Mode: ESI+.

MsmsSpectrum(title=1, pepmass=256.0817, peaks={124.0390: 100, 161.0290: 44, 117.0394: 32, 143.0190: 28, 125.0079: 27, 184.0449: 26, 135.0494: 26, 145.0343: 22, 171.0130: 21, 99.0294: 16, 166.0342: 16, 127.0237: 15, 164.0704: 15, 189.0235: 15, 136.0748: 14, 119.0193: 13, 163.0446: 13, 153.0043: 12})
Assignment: C11H14NO6+; most likely C11H13NO6 as [M+H]+. No structure assigned. Retention 53 s.

MsmsSpectrum(title=2, pepmass=417.2090, peaks={200.1028: (100, "C8H14N3O3+"), 155.0810: (91, "C7H11N2O2+"), 201.0865: (81, "C8H13N2O4+"), 154.0969: (67, "C7H12N3O+"), 84.0447: (56, "C4H6NO+"), 129.0653: (52, "C5H9N2O2+"), 183.0757: (51, "C8H11N2O3+"), 182.0914: (49, "C8H12N3O2+"), 240.0972: (40, "C10H14N3O4+"), 101.0712: (38, "C4H9N2O+"), 211.1185: (29, "C9H15N4O2+"), 239.1136: (29, "C10H15N4O3+"), 128.0811: (29, "C5H10N3O+"), 172.1082: (28, "C7H14N3O2+"), 399.1980: (23, "C16H27N6O6+ (loss of H2O)"), 182.0079: (23, "C7H4NO5+"), 311.1366: 22, 90.0552: (21, "C3H8NO2+")})
Assignment: Best ion formula, uncertain: C16H29N6O7+. Retention 54 s.

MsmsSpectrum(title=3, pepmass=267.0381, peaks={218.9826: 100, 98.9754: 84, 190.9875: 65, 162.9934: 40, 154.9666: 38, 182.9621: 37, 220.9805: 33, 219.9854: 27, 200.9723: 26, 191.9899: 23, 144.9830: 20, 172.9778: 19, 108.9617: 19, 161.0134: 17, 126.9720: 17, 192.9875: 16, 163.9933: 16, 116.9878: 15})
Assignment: Likely inorganic or metal-containing ion. Retention 48 s.

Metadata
Organism: Macrocystis
Acquired on: maXis
Preparation in this study: 50% methanol/water extracts of dried seaweed; LC-MS/MS on a Bruker maXis qTOF.
Material: seaweed thallus
Extract: 50% methanol/water
Study: Macroalgae samples from Kona, HI
Tags: seaweed, macroalgae
